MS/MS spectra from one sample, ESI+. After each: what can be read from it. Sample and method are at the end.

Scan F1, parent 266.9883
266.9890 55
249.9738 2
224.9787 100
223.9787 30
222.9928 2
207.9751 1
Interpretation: Likely inorganic or metal-containing ion. Confidence 0.80. Retention 85.7 min.

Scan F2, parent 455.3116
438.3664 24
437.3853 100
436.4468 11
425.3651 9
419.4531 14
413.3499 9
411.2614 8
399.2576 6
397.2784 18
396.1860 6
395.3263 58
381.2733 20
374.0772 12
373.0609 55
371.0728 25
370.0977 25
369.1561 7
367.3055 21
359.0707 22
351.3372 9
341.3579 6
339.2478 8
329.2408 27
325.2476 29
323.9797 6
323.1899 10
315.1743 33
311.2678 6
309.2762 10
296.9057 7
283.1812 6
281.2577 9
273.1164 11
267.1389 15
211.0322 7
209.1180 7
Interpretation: Tentative composition C27H44NaO4+. This ion alone may not settle the call. Retention 85.5 min.

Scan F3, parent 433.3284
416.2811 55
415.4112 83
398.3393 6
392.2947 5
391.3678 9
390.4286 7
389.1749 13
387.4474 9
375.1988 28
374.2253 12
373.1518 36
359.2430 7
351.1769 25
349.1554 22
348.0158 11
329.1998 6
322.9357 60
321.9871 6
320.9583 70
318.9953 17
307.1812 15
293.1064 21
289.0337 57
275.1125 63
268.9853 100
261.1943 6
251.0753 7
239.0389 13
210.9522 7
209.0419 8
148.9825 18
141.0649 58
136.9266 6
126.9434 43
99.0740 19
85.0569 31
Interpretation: Tentative composition C27H45O4+. This scan alone may not settle the call. Much of the strong signal is not assigned to this ion. Retention 86.2 min.

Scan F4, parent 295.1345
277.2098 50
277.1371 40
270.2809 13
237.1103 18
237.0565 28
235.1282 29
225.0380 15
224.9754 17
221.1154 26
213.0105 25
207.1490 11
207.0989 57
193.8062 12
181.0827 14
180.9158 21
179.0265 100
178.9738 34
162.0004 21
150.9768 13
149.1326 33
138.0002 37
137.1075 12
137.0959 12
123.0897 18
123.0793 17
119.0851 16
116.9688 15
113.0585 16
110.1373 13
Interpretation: Small ions: 149.1326 C11H17+, 137.0959 C9H13O+, 119.0851 C9H11+. No formula scored well. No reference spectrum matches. Retention 85.8 min.

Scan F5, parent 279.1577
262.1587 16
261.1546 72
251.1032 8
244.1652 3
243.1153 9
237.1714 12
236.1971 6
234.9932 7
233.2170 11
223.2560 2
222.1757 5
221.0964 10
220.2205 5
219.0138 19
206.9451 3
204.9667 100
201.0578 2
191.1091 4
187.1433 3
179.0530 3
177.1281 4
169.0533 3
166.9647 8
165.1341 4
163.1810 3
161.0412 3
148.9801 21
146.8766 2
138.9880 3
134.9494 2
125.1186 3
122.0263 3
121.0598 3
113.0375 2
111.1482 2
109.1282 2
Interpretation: Tentative composition C16H23O4+. Much of the strong signal is not assigned to this ion. Retention 86.2 min.

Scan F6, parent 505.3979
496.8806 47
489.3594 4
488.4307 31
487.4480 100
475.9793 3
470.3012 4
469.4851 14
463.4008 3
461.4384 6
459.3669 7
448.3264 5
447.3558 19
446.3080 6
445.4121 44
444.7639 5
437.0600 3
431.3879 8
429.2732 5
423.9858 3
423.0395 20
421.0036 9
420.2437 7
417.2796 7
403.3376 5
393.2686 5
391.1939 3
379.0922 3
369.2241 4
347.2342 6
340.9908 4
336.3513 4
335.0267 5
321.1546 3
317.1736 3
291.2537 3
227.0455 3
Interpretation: Tentative composition C30H53N2O4+. This scan alone may not settle the call. Retention 86.1 min.

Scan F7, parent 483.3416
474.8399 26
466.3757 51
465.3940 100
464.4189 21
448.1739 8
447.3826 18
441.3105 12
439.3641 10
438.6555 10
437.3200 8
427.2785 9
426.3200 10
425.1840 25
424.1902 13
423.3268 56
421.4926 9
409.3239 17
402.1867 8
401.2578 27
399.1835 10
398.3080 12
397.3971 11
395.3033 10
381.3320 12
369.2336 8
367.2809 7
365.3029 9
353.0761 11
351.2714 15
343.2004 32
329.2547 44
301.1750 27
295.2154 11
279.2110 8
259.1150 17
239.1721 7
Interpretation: Tentative composition C29H48NaO4+. This ion alone may not settle the call. Retention 85.6 min.

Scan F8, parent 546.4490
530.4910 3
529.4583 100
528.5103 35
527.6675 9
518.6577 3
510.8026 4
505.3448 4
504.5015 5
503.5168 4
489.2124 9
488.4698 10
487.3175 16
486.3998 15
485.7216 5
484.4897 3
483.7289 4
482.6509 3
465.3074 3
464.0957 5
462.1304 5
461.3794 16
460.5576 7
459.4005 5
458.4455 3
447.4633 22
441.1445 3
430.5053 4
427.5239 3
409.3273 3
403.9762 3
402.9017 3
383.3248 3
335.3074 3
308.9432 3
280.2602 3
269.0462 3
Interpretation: Tentative composition C34H60NO4+. This scan alone may not settle the call. Much of the strong signal is not assigned to this ion. Retention 85.9 min.

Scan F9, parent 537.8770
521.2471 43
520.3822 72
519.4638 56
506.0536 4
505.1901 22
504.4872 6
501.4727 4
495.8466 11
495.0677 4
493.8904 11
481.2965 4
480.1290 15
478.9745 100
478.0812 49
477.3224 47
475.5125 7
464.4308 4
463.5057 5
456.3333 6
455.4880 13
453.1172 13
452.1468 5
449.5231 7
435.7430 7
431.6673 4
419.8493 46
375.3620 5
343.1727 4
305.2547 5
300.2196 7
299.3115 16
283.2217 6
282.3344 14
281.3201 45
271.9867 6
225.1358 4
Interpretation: Likely inorganic or metal-containing ion. This scan alone may not settle the call. Confidence 0.78. Retention 86.3 min.

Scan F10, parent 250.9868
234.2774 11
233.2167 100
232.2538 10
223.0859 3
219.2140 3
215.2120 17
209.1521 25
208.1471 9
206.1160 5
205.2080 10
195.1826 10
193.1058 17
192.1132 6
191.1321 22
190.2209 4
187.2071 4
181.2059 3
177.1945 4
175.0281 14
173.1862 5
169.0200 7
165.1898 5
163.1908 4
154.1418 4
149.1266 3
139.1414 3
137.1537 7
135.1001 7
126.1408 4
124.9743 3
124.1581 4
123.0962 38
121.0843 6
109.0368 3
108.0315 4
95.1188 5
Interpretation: Likely inorganic or metal-containing ion. This scan alone may not settle the call. Confidence 0.78. Retention 86.3 min.

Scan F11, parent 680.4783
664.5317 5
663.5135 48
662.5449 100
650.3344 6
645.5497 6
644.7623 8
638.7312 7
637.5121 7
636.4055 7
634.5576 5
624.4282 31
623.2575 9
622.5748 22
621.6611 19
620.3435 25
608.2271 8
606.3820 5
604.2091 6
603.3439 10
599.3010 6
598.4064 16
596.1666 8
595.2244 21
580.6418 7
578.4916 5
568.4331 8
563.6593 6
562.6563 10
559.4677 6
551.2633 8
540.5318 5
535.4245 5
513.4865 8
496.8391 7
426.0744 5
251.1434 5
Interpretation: Tentative composition C42H67NO4P+. This ion alone may not settle the call. Retention 86.2 min.

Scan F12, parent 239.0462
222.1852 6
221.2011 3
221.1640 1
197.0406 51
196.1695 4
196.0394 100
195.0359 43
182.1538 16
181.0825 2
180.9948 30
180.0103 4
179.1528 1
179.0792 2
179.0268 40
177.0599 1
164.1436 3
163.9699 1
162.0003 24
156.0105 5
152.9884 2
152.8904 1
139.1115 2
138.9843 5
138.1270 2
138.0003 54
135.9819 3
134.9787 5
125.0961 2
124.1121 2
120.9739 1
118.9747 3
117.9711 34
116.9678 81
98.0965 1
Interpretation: Likely inorganic or metal-containing ion. This scan alone may not settle the call. Confidence 0.53. Retention 85.2 min.

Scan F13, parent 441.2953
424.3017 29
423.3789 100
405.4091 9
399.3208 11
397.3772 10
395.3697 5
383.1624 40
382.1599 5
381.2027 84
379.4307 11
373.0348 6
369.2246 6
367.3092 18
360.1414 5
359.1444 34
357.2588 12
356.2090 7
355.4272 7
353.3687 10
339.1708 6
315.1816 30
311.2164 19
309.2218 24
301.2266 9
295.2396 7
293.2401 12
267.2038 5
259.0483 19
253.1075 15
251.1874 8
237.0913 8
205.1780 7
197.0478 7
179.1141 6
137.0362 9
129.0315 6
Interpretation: Tentative composition C26H42NaO4+. This ion alone may not settle the call. Much of the strong signal is not assigned to this ion. Retention 86.2 min.

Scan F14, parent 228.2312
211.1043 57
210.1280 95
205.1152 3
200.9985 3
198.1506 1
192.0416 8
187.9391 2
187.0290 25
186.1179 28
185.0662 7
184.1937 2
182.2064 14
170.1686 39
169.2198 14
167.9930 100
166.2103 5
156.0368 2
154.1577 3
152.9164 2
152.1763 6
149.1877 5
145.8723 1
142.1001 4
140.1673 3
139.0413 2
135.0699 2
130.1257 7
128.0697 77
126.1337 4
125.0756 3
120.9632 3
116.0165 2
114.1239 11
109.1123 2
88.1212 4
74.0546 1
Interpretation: Tentative composition C14H30NO+. Much of the strong signal is not assigned to this ion. Retention 85.3 min.

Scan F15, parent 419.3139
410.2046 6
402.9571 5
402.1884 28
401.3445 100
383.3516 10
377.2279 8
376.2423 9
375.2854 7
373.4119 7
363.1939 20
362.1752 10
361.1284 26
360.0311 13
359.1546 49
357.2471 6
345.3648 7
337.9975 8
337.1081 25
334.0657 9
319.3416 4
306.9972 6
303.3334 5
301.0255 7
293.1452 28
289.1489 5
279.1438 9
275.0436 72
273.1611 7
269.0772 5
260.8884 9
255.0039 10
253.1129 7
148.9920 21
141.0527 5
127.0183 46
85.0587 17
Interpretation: Ion formula C26H43O4+; adduct and structure open. This scan alone may not settle the call. Much of the strong signal is not assigned to this ion. Retention 86.2 min.

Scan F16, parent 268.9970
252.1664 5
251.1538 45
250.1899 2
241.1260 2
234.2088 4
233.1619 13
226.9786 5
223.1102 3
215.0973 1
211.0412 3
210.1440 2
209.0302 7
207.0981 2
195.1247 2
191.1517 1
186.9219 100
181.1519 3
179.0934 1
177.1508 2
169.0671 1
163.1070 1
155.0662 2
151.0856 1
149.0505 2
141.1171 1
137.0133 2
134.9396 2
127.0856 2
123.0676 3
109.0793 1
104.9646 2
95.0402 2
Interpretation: Probably not a sample metabolite as such: salt cluster ion, C6H9O6Na4+. This scan alone may not settle the call. Confidence 0.95. Retention 85.6 min.

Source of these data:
Organism or sample type: Homo sapiens
Mass spectrometer: LTQ Orbitrap Velos
Preparation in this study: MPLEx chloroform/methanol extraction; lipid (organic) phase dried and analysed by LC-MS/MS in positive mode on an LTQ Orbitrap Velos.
Sample metadata: treatment: icMERS-CoV infection; time: 7 hours; method: lipidomics, positive mode; material: Calu-3 2B4 cells
Dataset: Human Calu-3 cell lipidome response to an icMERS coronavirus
